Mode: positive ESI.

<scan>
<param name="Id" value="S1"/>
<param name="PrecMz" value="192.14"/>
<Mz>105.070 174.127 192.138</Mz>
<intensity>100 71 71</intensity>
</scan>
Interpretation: By mass alone: 174.127 C12H16N+, 105.070 C8H9+. No formula scored well. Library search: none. Retention 13.8 min.

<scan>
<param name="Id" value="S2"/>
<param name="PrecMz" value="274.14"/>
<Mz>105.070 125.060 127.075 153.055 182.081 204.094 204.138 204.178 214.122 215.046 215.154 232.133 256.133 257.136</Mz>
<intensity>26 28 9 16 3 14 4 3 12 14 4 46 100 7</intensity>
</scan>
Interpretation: By mass alone: 153.055 C8H9O3+, 127.075 C7H11O2+, 125.060 C7H9O2+, 105.070 C8H9+. No formula scored well. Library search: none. Retention 14.0 min.

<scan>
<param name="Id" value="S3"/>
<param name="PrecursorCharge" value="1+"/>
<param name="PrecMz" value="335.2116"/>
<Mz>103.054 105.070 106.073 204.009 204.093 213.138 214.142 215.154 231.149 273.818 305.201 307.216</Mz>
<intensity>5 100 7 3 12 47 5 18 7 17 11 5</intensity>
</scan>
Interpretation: By mass alone: 105.070 C8H9+, 103.054 C8H7+. No formula scored well. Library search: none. Retention 14.0 min.

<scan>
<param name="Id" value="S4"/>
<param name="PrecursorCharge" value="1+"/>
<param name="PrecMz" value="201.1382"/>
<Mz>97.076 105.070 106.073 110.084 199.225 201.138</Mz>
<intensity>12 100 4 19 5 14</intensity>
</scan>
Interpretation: By mass alone: 105.070 C8H9+, 97.076 C5H9N2+. No formula scored well. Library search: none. Retention 14.2 min.

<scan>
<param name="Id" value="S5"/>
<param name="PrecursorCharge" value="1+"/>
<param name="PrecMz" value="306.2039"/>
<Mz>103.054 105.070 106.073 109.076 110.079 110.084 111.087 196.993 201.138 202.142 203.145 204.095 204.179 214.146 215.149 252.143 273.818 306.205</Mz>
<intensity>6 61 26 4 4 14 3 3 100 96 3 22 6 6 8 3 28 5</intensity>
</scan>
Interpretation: Best ion formula, uncertain: C21H25N2+. What was isolated is the M+1 isotope of that ion. Retention 14.3 min.

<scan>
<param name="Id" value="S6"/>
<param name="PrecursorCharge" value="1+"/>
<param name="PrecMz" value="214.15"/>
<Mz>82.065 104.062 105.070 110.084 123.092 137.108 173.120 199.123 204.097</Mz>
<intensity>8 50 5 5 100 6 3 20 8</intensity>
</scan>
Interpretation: No formula scored well. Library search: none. Retention 14.7 min.

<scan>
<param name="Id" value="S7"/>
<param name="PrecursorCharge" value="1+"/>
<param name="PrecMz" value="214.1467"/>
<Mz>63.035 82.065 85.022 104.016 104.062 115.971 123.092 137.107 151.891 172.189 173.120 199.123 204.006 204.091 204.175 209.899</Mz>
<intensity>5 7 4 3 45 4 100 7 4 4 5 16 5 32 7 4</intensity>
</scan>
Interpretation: No formula scored well. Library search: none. Retention 14.9 min.

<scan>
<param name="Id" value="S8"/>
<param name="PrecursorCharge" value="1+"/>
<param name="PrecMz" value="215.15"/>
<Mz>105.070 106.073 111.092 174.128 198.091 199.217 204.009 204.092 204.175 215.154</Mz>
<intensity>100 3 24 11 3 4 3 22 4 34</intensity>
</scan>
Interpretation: By mass alone: 111.092 C6H11N2+, 105.070 C8H9+. No formula scored well. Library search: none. Retention 14.9 min.

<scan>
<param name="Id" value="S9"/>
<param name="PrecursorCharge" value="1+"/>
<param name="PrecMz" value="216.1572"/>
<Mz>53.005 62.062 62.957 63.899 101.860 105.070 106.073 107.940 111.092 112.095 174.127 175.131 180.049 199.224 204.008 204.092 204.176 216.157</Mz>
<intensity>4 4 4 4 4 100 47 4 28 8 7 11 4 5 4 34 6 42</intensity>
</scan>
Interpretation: No formula scored well. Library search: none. Retention 14.9 min.

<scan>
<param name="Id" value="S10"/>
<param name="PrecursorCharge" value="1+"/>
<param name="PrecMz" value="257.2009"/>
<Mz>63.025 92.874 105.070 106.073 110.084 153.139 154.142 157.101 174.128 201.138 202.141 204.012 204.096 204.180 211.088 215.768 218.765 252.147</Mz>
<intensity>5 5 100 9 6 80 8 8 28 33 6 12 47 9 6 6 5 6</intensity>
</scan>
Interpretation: By mass alone: 174.128 C12H16N+, 157.101 C12H13+, 153.139 C9H17N2+, 105.070 C8H9+. No formula scored well. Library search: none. Retention 15.0 min.

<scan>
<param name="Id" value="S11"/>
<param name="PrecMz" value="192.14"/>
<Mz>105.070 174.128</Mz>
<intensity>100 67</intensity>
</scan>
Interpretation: By mass alone: 174.128 C12H16N+, 105.070 C8H9+. No formula scored well. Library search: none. Retention 15.2 min.

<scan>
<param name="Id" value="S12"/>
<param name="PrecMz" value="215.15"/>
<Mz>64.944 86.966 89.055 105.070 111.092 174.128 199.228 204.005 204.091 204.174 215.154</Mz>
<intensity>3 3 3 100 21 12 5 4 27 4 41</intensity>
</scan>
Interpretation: By mass alone: 111.092 C6H11N2+, 105.070 C8H9+. No formula scored well. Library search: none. Retention 15.4 min.

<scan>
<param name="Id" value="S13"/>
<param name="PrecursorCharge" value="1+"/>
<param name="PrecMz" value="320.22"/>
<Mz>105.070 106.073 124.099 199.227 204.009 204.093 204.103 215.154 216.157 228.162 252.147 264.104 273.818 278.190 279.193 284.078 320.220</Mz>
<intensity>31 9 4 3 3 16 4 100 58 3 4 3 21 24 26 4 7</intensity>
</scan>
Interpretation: Best ion formula, uncertain: C22H27N2+. What was isolated is the M+1 isotope of that ion. Retention 15.5 min.

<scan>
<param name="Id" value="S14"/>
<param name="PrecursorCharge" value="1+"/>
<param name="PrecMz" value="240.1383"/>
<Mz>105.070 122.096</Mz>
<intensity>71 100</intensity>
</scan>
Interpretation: By mass alone: 122.096 C8H12N+, 105.070 C8H9+. No formula scored well. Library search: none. Retention 15.8 min.

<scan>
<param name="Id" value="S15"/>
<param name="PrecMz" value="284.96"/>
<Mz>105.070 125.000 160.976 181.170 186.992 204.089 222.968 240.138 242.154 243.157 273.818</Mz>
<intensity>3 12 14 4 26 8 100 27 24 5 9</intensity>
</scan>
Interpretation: No formula scored well. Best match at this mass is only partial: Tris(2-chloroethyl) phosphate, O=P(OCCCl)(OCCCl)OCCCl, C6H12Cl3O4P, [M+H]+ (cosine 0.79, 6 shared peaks). Retention 16.0 min.

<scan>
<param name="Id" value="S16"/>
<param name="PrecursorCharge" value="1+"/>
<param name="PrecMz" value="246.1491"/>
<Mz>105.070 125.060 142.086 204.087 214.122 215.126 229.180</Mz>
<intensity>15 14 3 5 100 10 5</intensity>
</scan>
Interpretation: By mass alone: 125.060 C7H9O2+, 105.070 C8H9+. No formula scored well. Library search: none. Retention 16.2 min.

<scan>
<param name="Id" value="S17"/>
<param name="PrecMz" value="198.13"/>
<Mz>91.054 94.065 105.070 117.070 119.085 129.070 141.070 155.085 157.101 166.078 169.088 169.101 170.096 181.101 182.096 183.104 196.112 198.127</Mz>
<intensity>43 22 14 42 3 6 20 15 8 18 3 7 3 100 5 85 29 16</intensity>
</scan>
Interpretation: By mass alone: 94.065 C6H8N+. No formula scored well. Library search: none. Retention 16.3 min.

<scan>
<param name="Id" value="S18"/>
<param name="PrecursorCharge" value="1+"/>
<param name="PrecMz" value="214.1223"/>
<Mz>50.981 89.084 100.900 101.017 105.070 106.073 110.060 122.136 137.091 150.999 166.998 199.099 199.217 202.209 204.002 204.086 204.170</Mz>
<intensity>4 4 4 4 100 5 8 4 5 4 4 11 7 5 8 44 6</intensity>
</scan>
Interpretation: By mass alone: 110.060 C6H8NO+, 105.070 C8H9+. No formula scored well. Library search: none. Retention 16.3 min.

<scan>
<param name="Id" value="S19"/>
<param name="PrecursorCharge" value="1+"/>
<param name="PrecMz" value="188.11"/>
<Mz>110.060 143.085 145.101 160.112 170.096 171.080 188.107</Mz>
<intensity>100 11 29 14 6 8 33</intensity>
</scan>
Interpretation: No formula scored well. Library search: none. Retention 16.4 min.

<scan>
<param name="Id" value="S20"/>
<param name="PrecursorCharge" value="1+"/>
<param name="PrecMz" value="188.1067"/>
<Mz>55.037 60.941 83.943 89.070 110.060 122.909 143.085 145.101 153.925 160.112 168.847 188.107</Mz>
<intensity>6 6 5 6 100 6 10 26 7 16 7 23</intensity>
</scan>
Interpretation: By mass alone: 160.112 C11H14N+, 145.101 C11H13+, 143.085 C11H11+, 110.060 C6H8NO+. No formula scored well. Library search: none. Retention 16.7 min.

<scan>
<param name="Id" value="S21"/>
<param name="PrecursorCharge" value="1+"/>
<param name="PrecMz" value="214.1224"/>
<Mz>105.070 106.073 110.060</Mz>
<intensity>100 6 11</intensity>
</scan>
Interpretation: By mass alone: 110.060 C6H8NO+, 105.070 C8H9+. No formula scored well. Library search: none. Retention 16.7 min.

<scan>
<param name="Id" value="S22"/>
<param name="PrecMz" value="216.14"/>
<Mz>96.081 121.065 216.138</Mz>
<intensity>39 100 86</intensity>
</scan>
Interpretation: By mass alone: 121.065 C8H9O+, 96.081 C6H10N+. No formula scored well. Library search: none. Retention 17.2 min.

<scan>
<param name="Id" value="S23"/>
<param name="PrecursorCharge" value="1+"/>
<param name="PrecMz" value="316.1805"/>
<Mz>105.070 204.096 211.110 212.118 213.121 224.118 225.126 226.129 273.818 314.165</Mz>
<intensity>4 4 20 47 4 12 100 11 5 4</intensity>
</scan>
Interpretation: No formula scored well. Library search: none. Retention 17.7 min.

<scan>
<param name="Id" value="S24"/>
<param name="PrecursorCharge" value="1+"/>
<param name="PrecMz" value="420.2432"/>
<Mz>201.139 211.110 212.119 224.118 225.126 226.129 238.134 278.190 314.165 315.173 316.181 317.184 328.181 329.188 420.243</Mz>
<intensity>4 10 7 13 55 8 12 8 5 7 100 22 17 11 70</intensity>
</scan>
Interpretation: No formula scored well. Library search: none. Retention 17.7 min.

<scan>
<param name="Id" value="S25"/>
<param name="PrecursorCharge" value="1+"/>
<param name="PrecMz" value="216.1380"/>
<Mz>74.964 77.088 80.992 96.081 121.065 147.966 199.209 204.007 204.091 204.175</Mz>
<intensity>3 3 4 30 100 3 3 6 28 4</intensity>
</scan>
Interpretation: By mass alone: 121.065 C8H9O+, 96.081 C6H10N+. No formula scored well. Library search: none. Retention 17.9 min.

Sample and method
Study organism: Bacteria
Instrument: LTQ Orbitrap
Study design: Spore-forming bacteria isolated from marine sediments were fermented and their ethyl acetate extracts profiled by LC-HRMS/MS. Molecular networking was used to compare secondary metabolite production between isolation locations and strains, with medium blanks as controls.
Preparation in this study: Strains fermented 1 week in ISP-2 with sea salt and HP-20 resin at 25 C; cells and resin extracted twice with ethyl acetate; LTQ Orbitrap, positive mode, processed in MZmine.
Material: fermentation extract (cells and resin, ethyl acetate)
Method: LTQ Orbitrap positive mode
Strain: isolate KP121
Medium: ISP-2 broth with sea salt
Title: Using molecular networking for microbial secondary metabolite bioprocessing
